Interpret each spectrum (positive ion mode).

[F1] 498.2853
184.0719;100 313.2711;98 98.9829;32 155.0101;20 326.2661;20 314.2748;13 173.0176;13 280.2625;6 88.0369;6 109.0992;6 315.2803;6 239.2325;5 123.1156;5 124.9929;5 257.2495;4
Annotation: The ion is C22H45NO9P+. This scan alone may not settle the call. Elutes at 6.5 min.

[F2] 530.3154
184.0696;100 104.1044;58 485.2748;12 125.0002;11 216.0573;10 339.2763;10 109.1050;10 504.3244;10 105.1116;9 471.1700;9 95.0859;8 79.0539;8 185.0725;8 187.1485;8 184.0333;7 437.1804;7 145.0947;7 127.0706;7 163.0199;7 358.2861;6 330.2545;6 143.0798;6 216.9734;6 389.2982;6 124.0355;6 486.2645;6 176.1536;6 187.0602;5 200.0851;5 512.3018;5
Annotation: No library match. No confident formula. Low-mass fragments fit 95.0859 C7H11+, 79.0539 C6H7+. Elutes at 6.8 min.

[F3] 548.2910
487.2771;100(C23H45NaO7P+ (CH3NO2 lost)) 104.1058;44(C5H14NO+) 146.9825;43(C2H5NaO4P+) 461.2599;40 341.3055;38(C21H41O3+) 488.2822;25 184.0711;21 207.9939;20 342.3040;17 195.0002;16 443.2395;13 546.3603;7 381.3061;6 111.1182;6 118.0855;5(C5H12NO2+) 111.0949;5 487.1634;5 462.2632;4 546.2797;4 462.1486;4 192.9565;4
Annotation: A weak lead: LPS 18:0, C24H48NO9P, [M+Na]+. Elutes at 7.3 min.

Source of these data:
Organism: Mus musculus
MS platform: maXis
Method: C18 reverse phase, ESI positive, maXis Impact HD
Treatment: gavage of Tyrosocholic acid
Background: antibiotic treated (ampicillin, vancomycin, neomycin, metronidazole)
Health: healthy
Extract: methanol-water (7:3)
Material: duodenum
Dataset: Antibiotic Mice All Tissue
Repository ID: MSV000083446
